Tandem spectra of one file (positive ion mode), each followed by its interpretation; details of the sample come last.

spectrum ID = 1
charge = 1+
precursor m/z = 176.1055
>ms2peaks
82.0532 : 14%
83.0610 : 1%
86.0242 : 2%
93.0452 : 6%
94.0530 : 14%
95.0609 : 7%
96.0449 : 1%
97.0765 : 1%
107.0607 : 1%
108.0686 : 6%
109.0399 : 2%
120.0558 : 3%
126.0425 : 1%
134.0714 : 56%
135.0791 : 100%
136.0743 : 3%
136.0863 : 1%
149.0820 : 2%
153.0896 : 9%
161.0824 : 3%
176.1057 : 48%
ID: Low-mass fragments fit 134.0714 C7H8N3+. No confident formula. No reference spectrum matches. Retention 11.9 min.

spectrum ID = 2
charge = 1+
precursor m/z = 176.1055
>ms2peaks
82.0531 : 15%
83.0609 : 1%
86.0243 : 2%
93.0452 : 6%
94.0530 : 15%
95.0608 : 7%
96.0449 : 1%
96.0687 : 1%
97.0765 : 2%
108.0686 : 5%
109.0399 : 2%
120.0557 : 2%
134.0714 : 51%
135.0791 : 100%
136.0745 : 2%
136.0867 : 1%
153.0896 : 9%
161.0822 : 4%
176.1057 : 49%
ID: Low-mass fragments fit 134.0714 C7H8N3+. No confident formula. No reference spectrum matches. Retention 11.7 min.

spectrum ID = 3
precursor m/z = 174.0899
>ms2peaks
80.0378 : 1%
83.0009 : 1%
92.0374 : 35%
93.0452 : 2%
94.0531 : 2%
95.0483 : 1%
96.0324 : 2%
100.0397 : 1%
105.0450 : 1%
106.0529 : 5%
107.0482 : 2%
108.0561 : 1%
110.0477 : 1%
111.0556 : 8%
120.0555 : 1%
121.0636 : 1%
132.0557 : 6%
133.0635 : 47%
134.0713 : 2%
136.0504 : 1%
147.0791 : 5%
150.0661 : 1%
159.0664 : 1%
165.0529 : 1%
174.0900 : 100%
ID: Mass differences fit HCN to 147.0791. Low-mass fragments fit 132.0557 C7H6N3+. No confident formula. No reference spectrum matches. Retention 11.9 min.

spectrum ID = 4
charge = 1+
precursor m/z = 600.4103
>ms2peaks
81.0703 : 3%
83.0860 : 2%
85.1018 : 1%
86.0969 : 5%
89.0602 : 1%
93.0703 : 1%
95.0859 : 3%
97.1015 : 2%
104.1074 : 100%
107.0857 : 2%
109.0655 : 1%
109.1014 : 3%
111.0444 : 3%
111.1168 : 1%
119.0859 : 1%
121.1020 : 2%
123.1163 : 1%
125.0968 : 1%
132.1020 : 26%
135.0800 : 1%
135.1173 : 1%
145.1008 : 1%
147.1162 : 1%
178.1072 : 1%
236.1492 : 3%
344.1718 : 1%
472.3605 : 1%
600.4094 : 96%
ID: Low-mass fragments fit 132.1020 C6H14NO2+, 104.1074 C5H14NO+, 86.0969 C5H12N+. Formula candidates: C32H58NO9+ (92% of fragment height). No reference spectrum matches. Retention 11.9 min.

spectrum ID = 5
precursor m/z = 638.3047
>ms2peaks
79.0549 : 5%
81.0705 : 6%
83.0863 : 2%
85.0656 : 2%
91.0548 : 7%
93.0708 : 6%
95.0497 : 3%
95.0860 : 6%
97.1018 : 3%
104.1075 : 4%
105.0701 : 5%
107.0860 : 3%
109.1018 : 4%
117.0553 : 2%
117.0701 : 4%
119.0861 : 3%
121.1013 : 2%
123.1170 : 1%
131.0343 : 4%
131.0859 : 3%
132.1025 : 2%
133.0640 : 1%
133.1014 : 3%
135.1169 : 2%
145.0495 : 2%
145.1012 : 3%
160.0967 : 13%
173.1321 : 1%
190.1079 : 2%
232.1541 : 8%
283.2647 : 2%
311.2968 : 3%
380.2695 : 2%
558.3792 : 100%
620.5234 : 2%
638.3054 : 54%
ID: Low-mass fragments fit 160.0967 C7H14NO3+, 105.0701 C8H9+, 95.0860 C7H11+, 91.0548 C7H7+, 81.0705 C6H9+, 79.0549 C6H7+. No confident formula. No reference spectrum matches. Retention 11.8 min.

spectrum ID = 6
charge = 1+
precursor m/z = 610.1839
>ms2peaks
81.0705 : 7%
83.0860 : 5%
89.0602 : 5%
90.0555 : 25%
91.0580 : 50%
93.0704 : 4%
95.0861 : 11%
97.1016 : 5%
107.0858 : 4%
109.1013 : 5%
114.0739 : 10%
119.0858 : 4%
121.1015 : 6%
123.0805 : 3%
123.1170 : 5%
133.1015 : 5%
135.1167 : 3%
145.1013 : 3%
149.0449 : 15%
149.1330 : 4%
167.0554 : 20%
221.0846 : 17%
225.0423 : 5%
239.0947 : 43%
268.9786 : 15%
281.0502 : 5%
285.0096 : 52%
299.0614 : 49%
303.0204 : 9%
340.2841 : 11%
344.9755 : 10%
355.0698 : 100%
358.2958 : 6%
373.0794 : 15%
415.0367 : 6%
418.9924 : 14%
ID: Likely siloxane background ion. Confidence 0.95. Retention 11.6 min.

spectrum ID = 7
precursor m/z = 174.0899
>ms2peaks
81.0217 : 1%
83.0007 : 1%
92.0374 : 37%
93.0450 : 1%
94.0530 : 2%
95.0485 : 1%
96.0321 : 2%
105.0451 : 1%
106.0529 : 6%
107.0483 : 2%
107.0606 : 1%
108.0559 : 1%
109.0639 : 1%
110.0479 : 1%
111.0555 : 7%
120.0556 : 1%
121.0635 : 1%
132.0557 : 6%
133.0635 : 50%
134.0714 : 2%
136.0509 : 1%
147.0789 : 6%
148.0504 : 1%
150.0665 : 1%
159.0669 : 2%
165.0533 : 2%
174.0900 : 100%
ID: Mass differences fit HCN to 147.0789. Low-mass fragments fit 132.0557 C7H6N3+. No confident formula. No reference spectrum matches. Retention 11.7 min.

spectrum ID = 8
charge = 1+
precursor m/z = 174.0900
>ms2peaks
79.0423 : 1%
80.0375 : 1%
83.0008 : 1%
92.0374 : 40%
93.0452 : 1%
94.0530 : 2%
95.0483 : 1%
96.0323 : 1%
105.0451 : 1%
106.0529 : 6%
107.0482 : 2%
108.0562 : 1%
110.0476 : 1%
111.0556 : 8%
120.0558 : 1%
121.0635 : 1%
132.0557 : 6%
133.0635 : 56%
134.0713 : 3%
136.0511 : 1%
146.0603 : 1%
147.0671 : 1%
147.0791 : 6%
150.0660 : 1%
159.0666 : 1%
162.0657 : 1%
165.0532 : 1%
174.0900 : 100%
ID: Mass differences fit HCN to 147.0791. Low-mass fragments fit 132.0557 C7H6N3+. No confident formula. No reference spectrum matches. Retention 11.8 min.

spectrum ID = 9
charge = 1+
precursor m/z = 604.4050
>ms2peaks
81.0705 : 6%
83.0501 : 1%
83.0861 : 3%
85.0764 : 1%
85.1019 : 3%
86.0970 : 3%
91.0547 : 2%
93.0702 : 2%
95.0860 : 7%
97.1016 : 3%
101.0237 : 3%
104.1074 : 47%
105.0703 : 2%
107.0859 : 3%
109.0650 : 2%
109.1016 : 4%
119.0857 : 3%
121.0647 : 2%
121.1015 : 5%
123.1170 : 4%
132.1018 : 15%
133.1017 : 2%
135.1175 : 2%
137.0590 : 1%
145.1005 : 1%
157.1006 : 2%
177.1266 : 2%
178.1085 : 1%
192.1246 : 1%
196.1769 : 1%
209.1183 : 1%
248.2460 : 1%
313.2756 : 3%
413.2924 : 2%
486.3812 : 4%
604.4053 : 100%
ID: Formula candidates: C31H58NO10+ (93% of fragment height). If C31H58NO10+: fragment formulas: 486.3812 C27H52NO6+, 135.1175 C10H15+, 123.1170 C9H15+, 119.0857 C9H11+, 109.1016 C8H13+, 109.0650 C7H9O+, 107.0859 C8H11+, 101.0237 C4H5O3+, 97.1016 C7H13+, 95.0860 C7H11+, 85.1019 C6H13+, 83.0861 C6H11+, 81.0705 C6H9+. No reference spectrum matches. Retention 11.7 min.

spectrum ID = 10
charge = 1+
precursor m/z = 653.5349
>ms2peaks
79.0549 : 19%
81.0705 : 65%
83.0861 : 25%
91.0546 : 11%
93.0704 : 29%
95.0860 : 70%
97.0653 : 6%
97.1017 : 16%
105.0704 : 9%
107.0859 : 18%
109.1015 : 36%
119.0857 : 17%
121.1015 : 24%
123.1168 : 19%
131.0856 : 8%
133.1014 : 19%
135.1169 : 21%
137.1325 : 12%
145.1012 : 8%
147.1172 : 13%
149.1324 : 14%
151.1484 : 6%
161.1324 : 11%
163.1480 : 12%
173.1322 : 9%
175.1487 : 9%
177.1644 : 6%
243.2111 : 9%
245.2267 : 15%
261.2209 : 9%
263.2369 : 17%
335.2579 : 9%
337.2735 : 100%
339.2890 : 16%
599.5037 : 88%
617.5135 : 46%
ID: Ion formula probably C39H73O7+. Retention 11.8 min.
Annotated peaks: 617.5135 C39H69O5+ (loss of 2 H2O); 599.5037 C39H67O4+ (loss of 3 H2O); 337.2735 C21H37O3+; 335.2579 C21H35O3+; 263.2369 C18H31O+; 245.2267 C18H29+; 243.2111 C18H27+; 177.1644 C13H21+; 175.1487 C13H19+; 173.1322 C13H17+; 163.1480 C12H19+; 161.1324 C12H17+; 151.1484 C11H19+; 149.1324 C11H17+; 147.1172 C11H15+; 137.1325 C10H17+; 135.1169 C10H15+; 131.0856 C10H11+; 123.1168 C9H15+; 119.0857 C9H11+; 109.1015 C8H13+; 107.0859 C8H11+; 105.0704 C8H9+; 97.1017 C7H13+; 97.0653 C6H9O+; 95.0860 C7H11+; 93.0704 C7H9+; 91.0546 C7H7+; 83.0861 C6H11+; 81.0705 C6H9+; 79.0549 C6H7+

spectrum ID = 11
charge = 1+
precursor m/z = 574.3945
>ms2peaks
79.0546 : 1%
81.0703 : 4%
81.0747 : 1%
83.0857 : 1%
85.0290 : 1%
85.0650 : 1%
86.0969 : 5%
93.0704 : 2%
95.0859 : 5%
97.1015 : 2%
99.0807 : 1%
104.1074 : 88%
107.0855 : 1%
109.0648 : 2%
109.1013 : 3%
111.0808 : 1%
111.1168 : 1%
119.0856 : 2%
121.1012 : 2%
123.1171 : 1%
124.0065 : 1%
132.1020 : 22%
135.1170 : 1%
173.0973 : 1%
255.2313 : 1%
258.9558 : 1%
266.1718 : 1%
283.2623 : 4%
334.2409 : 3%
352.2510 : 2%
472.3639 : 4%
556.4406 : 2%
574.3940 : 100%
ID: Low-mass fragments fit 132.1020 C6H14NO2+, 104.1074 C5H14NO+, 95.0859 C7H11+, 86.0969 C5H12N+, 81.0703 C6H9+. No confident formula. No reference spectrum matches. Retention 11.9 min.

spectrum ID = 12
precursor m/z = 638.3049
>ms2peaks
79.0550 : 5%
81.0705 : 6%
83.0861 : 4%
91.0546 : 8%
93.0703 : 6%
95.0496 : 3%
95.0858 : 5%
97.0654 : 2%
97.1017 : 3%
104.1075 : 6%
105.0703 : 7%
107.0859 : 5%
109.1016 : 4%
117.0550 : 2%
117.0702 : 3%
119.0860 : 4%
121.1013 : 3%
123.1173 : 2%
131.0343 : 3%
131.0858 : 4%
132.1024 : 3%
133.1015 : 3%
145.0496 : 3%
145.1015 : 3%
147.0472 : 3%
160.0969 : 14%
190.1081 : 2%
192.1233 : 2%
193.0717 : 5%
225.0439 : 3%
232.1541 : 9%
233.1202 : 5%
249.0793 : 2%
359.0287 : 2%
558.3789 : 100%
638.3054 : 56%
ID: Ion formula probably C37H41N4O6+. What was isolated is the M+1 isotope of that ion. Retention 11.6 min.

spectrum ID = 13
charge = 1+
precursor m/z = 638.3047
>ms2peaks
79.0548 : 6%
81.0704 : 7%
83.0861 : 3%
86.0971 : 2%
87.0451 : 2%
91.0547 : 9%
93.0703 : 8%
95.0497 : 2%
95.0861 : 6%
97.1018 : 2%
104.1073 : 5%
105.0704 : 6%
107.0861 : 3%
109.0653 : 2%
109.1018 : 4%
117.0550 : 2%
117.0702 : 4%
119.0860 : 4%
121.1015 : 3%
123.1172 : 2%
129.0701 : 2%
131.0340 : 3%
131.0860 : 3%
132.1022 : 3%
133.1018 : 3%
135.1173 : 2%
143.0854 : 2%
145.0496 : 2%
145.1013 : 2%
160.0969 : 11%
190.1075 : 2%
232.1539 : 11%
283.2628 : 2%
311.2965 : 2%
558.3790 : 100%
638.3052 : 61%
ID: Low-mass fragments fit 160.0969 C7H14NO3+, 105.0704 C8H9+, 104.1073 C5H14NO+, 95.0861 C7H11+, 93.0703 C7H9+, 91.0547 C7H7+, 81.0704 C6H9+, 79.0548 C6H7+. No confident formula. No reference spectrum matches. Retention 11.7 min.

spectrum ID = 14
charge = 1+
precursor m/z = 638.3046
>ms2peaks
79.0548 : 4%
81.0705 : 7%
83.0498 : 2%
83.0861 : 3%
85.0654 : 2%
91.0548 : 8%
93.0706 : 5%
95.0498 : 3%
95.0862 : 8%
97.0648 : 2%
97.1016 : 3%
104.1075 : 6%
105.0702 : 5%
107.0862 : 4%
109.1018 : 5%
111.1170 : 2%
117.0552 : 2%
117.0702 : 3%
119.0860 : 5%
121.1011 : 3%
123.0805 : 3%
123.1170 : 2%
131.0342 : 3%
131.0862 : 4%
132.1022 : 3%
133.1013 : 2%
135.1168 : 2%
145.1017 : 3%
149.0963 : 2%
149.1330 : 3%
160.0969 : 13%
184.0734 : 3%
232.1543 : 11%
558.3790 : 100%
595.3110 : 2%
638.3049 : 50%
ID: Low-mass fragments fit 160.0969 C7H14NO3+, 105.0702 C8H9+, 104.1075 C5H14NO+, 95.0862 C7H11+, 93.0706 C7H9+, 91.0548 C7H7+, 81.0705 C6H9+. No confident formula. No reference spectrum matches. Retention 11.9 min.

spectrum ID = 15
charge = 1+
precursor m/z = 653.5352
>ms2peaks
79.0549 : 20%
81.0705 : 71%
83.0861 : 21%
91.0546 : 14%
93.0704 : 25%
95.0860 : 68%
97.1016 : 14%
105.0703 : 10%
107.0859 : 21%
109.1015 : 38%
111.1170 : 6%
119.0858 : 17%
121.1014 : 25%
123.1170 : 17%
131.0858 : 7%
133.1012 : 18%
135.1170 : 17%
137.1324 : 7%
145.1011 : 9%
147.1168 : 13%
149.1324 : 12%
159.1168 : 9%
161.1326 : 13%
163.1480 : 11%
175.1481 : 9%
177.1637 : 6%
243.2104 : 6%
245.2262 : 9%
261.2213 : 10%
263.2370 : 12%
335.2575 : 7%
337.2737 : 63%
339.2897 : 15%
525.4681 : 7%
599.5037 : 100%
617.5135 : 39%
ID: Ion formula probably C39H73O7+. Retention 11.7 min.
Annotated peaks: 617.5135 C39H69O5+ (loss of 2 H2O); 599.5037 C39H67O4+ (loss of 3 H2O); 525.4681 C36H61O2+; 339.2897 C21H39O3+; 337.2737 C21H37O3+; 263.2370 C18H31O+; 261.2213 C18H29O+; 245.2262 C18H29+; 243.2104 C18H27+; 177.1637 C13H21+; 175.1481 C13H19+; 163.1480 C12H19+; 161.1326 C12H17+; 159.1168 C12H15+; 149.1324 C11H17+; 147.1168 C11H15+; 137.1324 C10H17+; 135.1170 C10H15+; 131.0858 C10H11+; 123.1170 C9H15+; 119.0858 C9H11+; 111.1170 C8H15+; 109.1015 C8H13+; 107.0859 C8H11+; 105.0703 C8H9+; 97.1016 C7H13+; 95.0860 C7H11+; 93.0704 C7H9+; 91.0546 C7H7+; 83.0861 C6H11+; 81.0705 C6H9+; 79.0549 C6H7+

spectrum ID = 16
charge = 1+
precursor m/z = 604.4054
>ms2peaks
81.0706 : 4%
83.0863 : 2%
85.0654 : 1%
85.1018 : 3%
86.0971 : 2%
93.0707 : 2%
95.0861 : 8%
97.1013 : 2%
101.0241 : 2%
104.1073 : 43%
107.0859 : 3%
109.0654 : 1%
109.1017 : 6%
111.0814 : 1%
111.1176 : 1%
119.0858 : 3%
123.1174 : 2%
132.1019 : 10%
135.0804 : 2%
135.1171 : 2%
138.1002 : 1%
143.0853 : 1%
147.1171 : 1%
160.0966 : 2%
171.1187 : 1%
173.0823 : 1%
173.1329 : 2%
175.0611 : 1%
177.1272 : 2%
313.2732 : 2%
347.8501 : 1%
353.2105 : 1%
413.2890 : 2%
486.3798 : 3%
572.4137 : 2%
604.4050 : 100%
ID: Formula candidates: C31H58NO10+ (82% of fragment height). If C31H58NO10+: fragment formulas: 486.3798 C27H52NO6+, 177.1272 C12H17O+, 135.1171 C10H15+, 135.0804 C9H11O+, 123.1174 C9H15+, 119.0858 C9H11+, 109.1017 C8H13+, 107.0859 C8H11+, 101.0241 C4H5O3+, 95.0861 C7H11+, 93.0707 C7H9+, 85.1018 C6H13+, 83.0863 C6H11+, 81.0706 C6H9+. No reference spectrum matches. Retention 11.9 min.

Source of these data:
Source given for the study: environmental samples
Instrument: Q Exactive
Preparation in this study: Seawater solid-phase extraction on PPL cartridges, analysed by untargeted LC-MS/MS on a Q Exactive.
Material: coastal sea water DOM
Extract: PPL solid-phase extraction
Dataset: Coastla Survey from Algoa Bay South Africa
